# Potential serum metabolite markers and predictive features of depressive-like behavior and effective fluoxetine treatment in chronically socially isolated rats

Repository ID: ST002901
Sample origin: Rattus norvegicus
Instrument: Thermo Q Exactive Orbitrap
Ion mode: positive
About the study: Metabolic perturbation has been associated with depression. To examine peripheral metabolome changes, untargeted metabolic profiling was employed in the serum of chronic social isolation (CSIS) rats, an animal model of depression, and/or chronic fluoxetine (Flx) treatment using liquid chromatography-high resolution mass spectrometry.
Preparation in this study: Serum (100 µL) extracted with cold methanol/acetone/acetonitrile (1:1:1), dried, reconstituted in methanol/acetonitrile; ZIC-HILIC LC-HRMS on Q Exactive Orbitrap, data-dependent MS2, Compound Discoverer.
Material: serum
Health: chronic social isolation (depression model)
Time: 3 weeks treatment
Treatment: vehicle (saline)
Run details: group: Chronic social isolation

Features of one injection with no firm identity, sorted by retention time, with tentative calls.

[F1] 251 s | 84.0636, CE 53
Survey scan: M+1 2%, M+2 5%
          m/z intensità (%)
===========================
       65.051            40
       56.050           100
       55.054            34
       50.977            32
Composition C4H7N2+; not identified further. The selected precursor is its M+1 isotope peak.

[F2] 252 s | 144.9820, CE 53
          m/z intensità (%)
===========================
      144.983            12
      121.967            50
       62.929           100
Likely inorganic or metal-containing ion.

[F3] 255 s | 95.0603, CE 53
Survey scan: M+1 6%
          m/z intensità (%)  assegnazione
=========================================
       55.042             4
       54.034           100 C3H4N+ loss of C2H3N
Composition C5H7N2+; not identified further.

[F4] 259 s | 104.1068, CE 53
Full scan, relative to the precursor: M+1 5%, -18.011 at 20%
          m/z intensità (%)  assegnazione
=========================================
      104.107           100 C5H14NO+ (precursor)
      101.963             3
       60.081            55 C3H10N+ loss of C2H4O
       59.073             3
       58.066            33 C3H8N+ loss of C2H6O
       57.019             3
[M]+ of C5H14NO; a weak lead is Choline, C[N+](C)(C)CCO or something close to it. Class: Organonitrogen compounds.
Chance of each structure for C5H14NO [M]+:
  Choline, C[N+](C)(C)CCO, p=0.47
  something else, p=0.53

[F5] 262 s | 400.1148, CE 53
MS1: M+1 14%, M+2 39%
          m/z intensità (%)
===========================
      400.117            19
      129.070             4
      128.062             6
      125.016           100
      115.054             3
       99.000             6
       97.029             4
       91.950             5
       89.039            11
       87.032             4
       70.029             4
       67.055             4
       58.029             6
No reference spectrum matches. Ranked ion formulas (unconfirmed): C18H23ClNO7+ (81% of fragment height). Top candidate: [M+H]+ of C18H22ClNO7. Assuming C18H23ClNO7+: assigned ions: 129.070 C10H9+, 125.016 C7H6Cl+, 99.000 C5H4Cl+, 97.029 C5H5O2+, 89.039 C7H5+, 67.055 C5H7+, 58.029 C2H4NO+.

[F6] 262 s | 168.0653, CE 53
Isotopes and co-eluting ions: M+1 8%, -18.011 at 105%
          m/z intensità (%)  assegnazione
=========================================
      168.066            10 C8H10NO3+ (precursor)
      150.056            46 C8H8NO2+ loss of H2O
      127.013           100
      122.061             9 C7H8NO+ loss of CH2O2
      100.997            18
       94.065            18 C6H8N+ loss of C2H2O3
       91.952             4
       90.047            11      C7H6+•
       89.039            30 C7H5+ loss of CH5NO3
       88.061             4
       67.055            15       C5H7+
       65.039             6       C5H5+
       53.039             5       C4H5+
[M+H]+ of C8H9NO3, probably Pyridoxal, Cc1ncc(CO)c(C=O)c1O. Class: Pyridines and derivatives.
Chance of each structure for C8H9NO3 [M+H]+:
  Pyridoxal, Cc1ncc(CO)c(C=O)c1O, p=0.75
  something else, p=0.25

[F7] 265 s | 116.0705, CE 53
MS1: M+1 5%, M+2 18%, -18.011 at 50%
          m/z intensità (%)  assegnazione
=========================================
      116.071            16 C5H10NO2+ (precursor)
       91.952             7
       88.040            21 C3H6NO2+ loss of C2H4
       72.948             4
       71.013            35 C3H3O2+ loss of C2H7N
       70.065           100 C4H8N+ loss of CH2O2
       54.063             4
Ion C5H10NO2+, likely [M+H]+ of C5H9NO2; structure open. Class: Carboxylic acids and derivatives.
Chance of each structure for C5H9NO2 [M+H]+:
  Proline, O=C(O)C1CCCN1, p=0.41
  something else, p=0.59

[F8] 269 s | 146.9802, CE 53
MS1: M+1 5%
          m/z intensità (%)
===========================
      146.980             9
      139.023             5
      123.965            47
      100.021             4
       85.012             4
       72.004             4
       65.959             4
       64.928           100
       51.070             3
Likely inorganic or metal-containing ion.

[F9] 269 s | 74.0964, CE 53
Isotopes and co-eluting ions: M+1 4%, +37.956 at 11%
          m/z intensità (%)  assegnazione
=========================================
       74.097           100 C4H12N+ (precursor)
       59.462             5
       59.073             9
       58.066             8 C3H8N+ loss of CH4
       50.325             5
Composition C4H12N+; not identified further. Class: Organonitrogen compounds.
Chance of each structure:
  Tetramethylammonium, C[N+](C)(C)C as [M]+, p=0.30
  N,N-Dimethylethylamine, CCN(C)C as [M+H]+, p=0.09
  something else, p=0.61

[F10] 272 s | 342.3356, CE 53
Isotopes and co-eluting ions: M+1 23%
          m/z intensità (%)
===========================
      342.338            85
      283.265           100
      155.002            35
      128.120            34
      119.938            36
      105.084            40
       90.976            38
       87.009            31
Ion formula probably C21H44NO2+.

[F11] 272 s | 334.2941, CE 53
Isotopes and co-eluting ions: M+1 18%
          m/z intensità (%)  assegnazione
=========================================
      334.295           100 C18H40NO4+ (precursor)
      272.259            46 C16H34NO2+ loss of C2H6O2
      146.118            33   C7H16NO2+
      132.102            16   C6H14NO2+
       91.950            18
       70.065            40      C4H8N+
       56.948            14
[M+H]+ of C18H39NO4; probably 2-[2-[decyl-[2-(2-hydroxyethoxy)ethyl]amino]ethoxy]ethanol, CCCCCCCCCCN(CCOCCO)CCOCCO or a near isomer.
Chance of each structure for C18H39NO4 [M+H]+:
  2-[2-[decyl-[2-(2-hydroxyethoxy)ethyl]amino]ethoxy]ethanol, CCCCCCCCCCN(CCOCCO)CCOCCO, p=0.71
  something else, p=0.29

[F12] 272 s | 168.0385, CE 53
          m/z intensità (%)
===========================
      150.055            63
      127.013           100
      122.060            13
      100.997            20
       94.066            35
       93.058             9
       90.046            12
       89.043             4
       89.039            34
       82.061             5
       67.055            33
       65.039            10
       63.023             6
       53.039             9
Composition C9H9ClN+; not identified further. The selected precursor is its M+2 isotope peak. The spectrum may be mixed.

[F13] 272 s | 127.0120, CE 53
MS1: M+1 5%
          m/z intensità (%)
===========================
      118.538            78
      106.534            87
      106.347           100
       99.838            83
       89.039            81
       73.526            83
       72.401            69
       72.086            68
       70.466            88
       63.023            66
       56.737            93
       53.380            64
Ion formula probably C7H6Cl+. The selected precursor is its M+2 isotope peak.

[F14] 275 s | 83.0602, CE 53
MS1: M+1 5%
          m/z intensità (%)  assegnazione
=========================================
       61.560            35
       56.196            33
       56.050           100 C3H6N+ loss of HCN
       51.224            27
Ion C4H7N2+, likely [M+H]+ of C4H6N2; structure open. This scan alone may not settle the call.
Chance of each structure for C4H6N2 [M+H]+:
  Fomepizole, Cc1cn[nH]c1, p=0.34
  4-methylimidazole, Cc1cnc[nH]1, p=0.06
  something else, p=0.60

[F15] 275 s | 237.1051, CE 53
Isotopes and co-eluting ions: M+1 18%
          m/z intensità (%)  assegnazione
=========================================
      237.106           100 C12H17N2OS+ (precursor)
      180.049             4 C9H10NOS+ loss of C3H7N
      163.088             6 C9H11N2O+ loss of C3H6S
      147.093             3 C9H11N2+ loss of C3H6OS
      146.061             9 C9H8NO+ loss of C3H9NS
      137.084             3
      136.076             9    C8H10NO+
      133.076             2     C8H9N2+
      128.063             2
      125.016             7
      122.060             4     C7H8NO+
      121.065             4      C8H9O+
      120.082             3     C8H10N+
      108.081             5     C7H10N+
       95.050             8      C6H7O+
       91.055            13       C7H7+
       90.037            37     C3H8NS+
       73.011             6      C3H5S+
       71.990            14     C2H2NS+
       67.042             2
       62.006             7      CH4NS+
       58.066             3      C3H8N+
[M+H]+ of C12H16N2OS; a weak lead is 4-(5,6-dihydro-4H-1,3-thiazin-2-ylamino)-3,5-dimethylphenol, Cc1cc(O)cc(C)c1NC1=NCCCS1 or something close to it.
Chance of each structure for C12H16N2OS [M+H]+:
  4-(5,6-dihydro-4H-1,3-thiazin-2-ylamino)-3,5-dimethylphenol, Cc1cc(O)cc(C)c1NC1=NCCCS1, p=0.41
  3-(5,6-dihydro-4H-1,3-thiazin-2-ylamino)-2,4-dimethylphenol, Cc1ccc(O)c(C)c1NC1=NCCCS1, p=0.14
  something else, p=0.45

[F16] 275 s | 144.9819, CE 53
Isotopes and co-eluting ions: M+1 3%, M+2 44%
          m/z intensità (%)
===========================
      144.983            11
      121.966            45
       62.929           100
Likely inorganic or metal-containing ion.

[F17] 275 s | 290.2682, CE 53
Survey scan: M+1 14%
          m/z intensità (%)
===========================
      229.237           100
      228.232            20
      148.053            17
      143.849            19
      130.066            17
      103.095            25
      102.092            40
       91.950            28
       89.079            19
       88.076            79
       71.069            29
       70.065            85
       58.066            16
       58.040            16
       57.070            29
Ion formula probably C16H36NO3+.

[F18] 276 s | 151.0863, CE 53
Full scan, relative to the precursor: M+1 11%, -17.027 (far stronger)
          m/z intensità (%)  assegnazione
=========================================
      134.061           100 C8H8NO+ loss of NH3
      109.076            45 C6H9N2+ loss of C2H2O
       60.455            41
Ion C8H11N2O+, likely [M+H]+ of C8H10N2O; structure open.

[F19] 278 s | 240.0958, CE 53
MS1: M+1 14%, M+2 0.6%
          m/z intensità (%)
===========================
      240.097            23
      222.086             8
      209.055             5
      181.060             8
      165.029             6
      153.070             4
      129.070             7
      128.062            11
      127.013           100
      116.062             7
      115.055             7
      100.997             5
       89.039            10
Composition C13H17ClNO+; not identified further. The selected precursor is its M+2 isotope peak.

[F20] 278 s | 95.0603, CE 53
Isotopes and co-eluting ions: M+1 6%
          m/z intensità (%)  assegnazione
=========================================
       55.042             4
       54.034           100 C3H4N+ loss of C2H3N
Composition C5H7N2+; not identified further. Possibly formed in the source.

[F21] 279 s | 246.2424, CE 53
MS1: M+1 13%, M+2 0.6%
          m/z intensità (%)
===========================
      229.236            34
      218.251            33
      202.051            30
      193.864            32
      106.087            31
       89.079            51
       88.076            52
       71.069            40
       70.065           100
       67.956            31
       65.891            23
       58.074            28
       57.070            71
Composition C14H32NO2+; not identified further.

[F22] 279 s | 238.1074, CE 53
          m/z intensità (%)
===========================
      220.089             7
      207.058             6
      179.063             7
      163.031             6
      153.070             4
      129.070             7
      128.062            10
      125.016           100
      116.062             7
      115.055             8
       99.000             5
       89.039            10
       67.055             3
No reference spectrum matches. No confident formula. The spectrum may be mixed.
